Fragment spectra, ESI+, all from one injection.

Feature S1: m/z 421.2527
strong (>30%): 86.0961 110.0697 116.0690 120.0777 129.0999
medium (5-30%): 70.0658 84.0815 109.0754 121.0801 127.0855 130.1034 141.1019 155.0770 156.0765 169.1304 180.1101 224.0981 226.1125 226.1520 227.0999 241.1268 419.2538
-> Low-mass fragments fit 116.0690 C5H10NO2+, 109.0754 C6H9N2+, 86.0961 C5H12N+, 84.0815 C5H10N+, 70.0658 C4H8N+. Possible markers: 86.0961 (leucine or isoleucine immonium), 84.0815 (lysine or pipecolate immonium), 70.0658 (proline immonium). Elutes at 217 s.

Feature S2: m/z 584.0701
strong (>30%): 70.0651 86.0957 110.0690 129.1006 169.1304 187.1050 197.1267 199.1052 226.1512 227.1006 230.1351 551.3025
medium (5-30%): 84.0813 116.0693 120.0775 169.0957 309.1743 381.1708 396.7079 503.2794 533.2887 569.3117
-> Low-mass fragments fit 116.0693 C5H10NO2+, 86.0957 C5H12N+, 84.0813 C5H10N+, 70.0651 C4H8N+. Possible markers: 86.0957 (leucine or isoleucine immonium), 84.0813 (lysine or pipecolate immonium), 70.0651 (proline immonium). Elutes at 217 s.

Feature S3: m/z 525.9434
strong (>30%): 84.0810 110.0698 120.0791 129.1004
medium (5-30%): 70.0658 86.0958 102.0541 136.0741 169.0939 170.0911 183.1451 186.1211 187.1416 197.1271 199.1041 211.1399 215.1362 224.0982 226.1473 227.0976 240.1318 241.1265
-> Low-mass fragments fit 102.0541 C4H8NO2+, 86.0958 C5H12N+, 84.0810 C5H10N+, 70.0658 C4H8N+. Possible markers: 86.0958 (leucine or isoleucine immonium), 84.0810 (lysine or pipecolate immonium), 70.0658 (proline immonium). Elutes at 218 s.

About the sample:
Source given for the study: food metagenome
MS platform: maXis
Preparation in this study: Standard ethanol extraction; C18 reversed-phase UHPLC; Bruker maXis Impact Q-TOF, positive polarity data-dependent MS/MS.
Extract: ethanol
Method: C18 RP-UHPLC, positive polarity, Bruker maXis Impact
Material: spiced, cooked chicken in chicken biryani
Study: GFOP - Food - Plate5 meat
Repository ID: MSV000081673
